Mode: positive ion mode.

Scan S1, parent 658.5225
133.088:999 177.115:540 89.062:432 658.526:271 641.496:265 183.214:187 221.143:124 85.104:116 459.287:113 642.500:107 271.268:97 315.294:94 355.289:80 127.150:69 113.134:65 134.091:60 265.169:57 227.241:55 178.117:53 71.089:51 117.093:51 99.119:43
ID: Best ion formula, uncertain: C37H72NO8+. The call may need more than this one scan. Estimated probability 0.50. Elutes at 7.5 min.
Annotated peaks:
- 658.526 C37H72NO8+ (precursor)
- 641.496 C37H69O8+ (loss of NH3)
- 127.150 C9H19+
- 113.134 C8H17+
- 99.119 C7H15+

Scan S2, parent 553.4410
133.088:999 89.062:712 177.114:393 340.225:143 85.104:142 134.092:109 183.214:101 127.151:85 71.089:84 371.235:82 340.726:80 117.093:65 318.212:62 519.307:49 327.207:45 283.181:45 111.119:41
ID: Best ion formula, uncertain: C28H61N2O8+. This ion alone may not settle the call. Estimated probability 0.82. Elutes at 7.5 min.
Annotated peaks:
- 371.235 C15H35N2O8+
- 117.093 C6H13O2+

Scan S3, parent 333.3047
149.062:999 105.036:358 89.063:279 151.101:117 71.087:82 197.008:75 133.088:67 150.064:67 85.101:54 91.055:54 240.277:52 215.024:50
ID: Low-mass fragments fit 85.101 C6H13+, 71.087 C5H11+. No formula scored well. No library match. Elutes at 7.6 min.

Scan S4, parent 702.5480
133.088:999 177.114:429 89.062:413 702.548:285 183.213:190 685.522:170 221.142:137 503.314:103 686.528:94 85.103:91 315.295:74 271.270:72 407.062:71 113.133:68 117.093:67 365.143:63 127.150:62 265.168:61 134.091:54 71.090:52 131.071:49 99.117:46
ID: Mass differences fit NH3 to 685.522. Low-mass fragments fit 117.093 C6H13O2+, 113.133 C8H17+, 85.103 C6H13+. No formula scored well. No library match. Elutes at 7.6 min.

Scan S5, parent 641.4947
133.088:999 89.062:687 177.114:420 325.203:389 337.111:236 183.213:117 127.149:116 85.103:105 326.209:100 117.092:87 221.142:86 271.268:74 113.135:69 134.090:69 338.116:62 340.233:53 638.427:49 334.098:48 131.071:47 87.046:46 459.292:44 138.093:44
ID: Low-mass fragments fit 127.149 C9H19+, 85.103 C6H13+. No formula scored well. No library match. Elutes at 7.6 min.

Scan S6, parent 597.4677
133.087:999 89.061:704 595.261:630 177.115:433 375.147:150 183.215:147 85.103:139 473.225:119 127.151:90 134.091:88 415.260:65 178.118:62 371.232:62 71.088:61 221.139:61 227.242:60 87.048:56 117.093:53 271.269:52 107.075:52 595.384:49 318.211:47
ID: Low-mass fragments fit 89.061 C4H9O2+, 85.103 C6H13+. Possible markers: 89.061 (polyethylene glycol unit). No formula scored well. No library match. Elutes at 7.6 min.

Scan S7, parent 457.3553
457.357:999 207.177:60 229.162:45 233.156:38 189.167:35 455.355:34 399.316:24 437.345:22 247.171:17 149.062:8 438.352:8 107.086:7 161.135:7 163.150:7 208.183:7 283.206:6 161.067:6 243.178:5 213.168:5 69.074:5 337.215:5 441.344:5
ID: Mass differences fit HF to 437.345. Low-mass fragments fit 163.150 C12H19+. No formula scored well. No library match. Elutes at 7.6 min.

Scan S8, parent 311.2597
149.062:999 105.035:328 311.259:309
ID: Best ion formula, uncertain: C19H35O3+. This ion alone may not settle the call. Some main peaks are unassigned, so the spectrum may be mixed. Elutes at 7.7 min.

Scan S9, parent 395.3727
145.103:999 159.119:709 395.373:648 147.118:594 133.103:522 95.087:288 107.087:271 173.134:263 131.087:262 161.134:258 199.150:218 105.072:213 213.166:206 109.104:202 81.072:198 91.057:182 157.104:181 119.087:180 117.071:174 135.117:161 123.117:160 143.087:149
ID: Low-mass fragments fit 135.117 C10H15+, 95.087 C7H11+, 81.072 C6H9+. No formula scored well. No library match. Elutes at 7.8 min.

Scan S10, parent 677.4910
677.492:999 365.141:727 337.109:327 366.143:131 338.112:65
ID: Candidate ion formulas, none certain: C40H70O6P+ 0.15. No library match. Elutes at 7.8 min.

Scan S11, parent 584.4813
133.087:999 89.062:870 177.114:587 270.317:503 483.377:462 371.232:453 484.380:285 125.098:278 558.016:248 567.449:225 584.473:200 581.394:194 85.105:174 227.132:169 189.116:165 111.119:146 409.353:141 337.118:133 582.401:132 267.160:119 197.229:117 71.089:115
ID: Best ion formula, uncertain: C30H66NO9+. A better scan would help confirm this. Estimated probability 0.70. Elutes at 7.8 min.
Annotated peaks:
- 584.473 C30H66NO9+ (precursor)
- 567.449 C30H63O9+ (loss of NH3)
- 371.232 C16H35O9+
- 270.317 C18H40N+
- 267.160 C15H23O4+
- 133.087 C6H13O3+
- 125.098 C8H13O+

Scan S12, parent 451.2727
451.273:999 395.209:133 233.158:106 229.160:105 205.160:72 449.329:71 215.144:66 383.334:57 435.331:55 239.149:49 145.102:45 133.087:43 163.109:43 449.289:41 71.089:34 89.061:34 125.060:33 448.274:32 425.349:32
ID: Mass differences fit C4H8 to 395.209. Low-mass fragments fit 89.061 C4H9O2+. Possible markers: 89.061 (polyethylene glycol unit). No formula scored well. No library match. Elutes at 7.9 min.

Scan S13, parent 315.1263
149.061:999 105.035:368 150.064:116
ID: Likely Diethylene glycol dibenzoate, O=C(OCCOCCOC(=O)c1ccccc1)c1ccccc1 or a close isomer (C18H18O5, [M+H]+). Estimated probability 0.89. Elutes at 7.9 min.
Chance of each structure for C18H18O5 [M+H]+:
- Diethylene glycol dibenzoate, O=C(OCCOCCOC(=O)c1ccccc1)c1ccccc1 (0.45)
- none of these (0.55)
Annotated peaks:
- 149.061 C9H9O2+
- 105.035 C7H5O+

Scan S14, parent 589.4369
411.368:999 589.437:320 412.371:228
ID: Best ion formula, uncertain: C30H62NaO9+. This ion alone may not settle the call. Elutes at 8.0 min.

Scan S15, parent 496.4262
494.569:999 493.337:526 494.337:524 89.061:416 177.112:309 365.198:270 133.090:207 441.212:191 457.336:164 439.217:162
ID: Best ion formula, uncertain: C26H58NO7+. A better scan would help confirm this. Some main peaks are unassigned, so the spectrum may be mixed. Elutes at 8.1 min.

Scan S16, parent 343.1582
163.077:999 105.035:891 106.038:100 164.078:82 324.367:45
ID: Tentatively Di(propylene glycol) dibenzoate, CC(COCC(C)OC(=O)c1ccccc1)OC(=O)c1ccccc1 (C20H22O5, [M+H]+). Likely class: Benzene and substituted derivatives. Estimated probability 0.61. Elutes at 8.2 min.
Chance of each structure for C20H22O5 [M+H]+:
- Di(propylene glycol) dibenzoate, CC(COCC(C)OC(=O)c1ccccc1)OC(=O)c1ccccc1 (0.61)
- 2-(2-benzoyloxypropoxy)propyl benzoate, CC(COC(=O)c1ccccc1)OCC(C)OC(=O)c1ccccc1 (0.11)
- 3-(3-benzoyloxypropoxy)propyl benzoate, O=C(OCCCOCCCOC(=O)c1ccccc1)c1ccccc1 (0.10)
- 2-(1-benzoyloxypropan-2-yloxy)propyl benzoate, CC(COC(=O)c1ccccc1)OC(C)COC(=O)c1ccccc1 (0.09)
- none of these (0.09)
Annotated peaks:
- 163.077 C10H11O2+
- 105.035 C7H5O+

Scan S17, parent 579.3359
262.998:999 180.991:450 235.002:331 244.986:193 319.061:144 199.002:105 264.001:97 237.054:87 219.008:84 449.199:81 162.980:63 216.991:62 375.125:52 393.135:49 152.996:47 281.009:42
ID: Best ion formula, uncertain: C28H52O10P+. A better scan would help confirm this. Elutes at 8.2 min.

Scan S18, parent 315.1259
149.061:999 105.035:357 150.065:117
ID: Likely Diethylene glycol dibenzoate, O=C(OCCOCCOC(=O)c1ccccc1)c1ccccc1 or a close isomer (C18H18O5, [M+H]+). Estimated probability 0.89. Elutes at 8.4 min.
Chance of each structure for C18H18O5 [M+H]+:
- Diethylene glycol dibenzoate, O=C(OCCOCCOC(=O)c1ccccc1)c1ccccc1 (0.45)
- none of these (0.55)
Annotated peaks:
- 149.061 C9H9O2+
- 105.035 C7H5O+

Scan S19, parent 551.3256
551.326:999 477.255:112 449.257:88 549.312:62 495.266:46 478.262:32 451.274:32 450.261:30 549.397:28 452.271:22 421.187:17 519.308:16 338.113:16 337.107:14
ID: C33H44FN2O4+; most likely C33H43FN2O4 as [M+H]+. No structure assigned. A better scan would help confirm this. Estimated probability 0.71. Elutes at 8.4 min.
Chance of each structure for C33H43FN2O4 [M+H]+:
- Cc1nc2c(cc(C3CCC(C)(C)CC3)n2C)c(-c2cc(F)c3c(c2C)CCCO3)c1C(OC(C)(C)C)C(=O)O (0.27)
- none of these (0.73)
Annotated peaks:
- 551.326 C33H44FN2O4+ (precursor)
- 495.266 C29H36FN2O4+ (loss of C4H8)
- 477.255 C29H34FN2O3+ (loss of C4H10O)

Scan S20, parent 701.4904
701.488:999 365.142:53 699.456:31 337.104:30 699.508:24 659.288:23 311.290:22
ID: Best ion formula, uncertain: C36H70NaO11+. A better scan would help confirm this. Elutes at 8.5 min.

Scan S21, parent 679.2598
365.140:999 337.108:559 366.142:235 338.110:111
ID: Candidate ion formulas, none certain: C33H43O15+ 0.39; C31H44NaO15+ 0.09. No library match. Elutes at 8.5 min.

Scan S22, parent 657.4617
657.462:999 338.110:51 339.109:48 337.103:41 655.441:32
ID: Best ion formula, uncertain: C34H66NaO10+. This ion alone may not settle the call. Elutes at 8.5 min.

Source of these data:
Organism: Homo sapiens
MS platform: maXis
Preparation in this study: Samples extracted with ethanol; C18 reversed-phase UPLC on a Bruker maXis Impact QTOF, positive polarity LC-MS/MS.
Method: C18 RP-UPLC maXis Impact positive mode
Material: oral cavity swab
Clinical group: healthy late preterm infant
Tags: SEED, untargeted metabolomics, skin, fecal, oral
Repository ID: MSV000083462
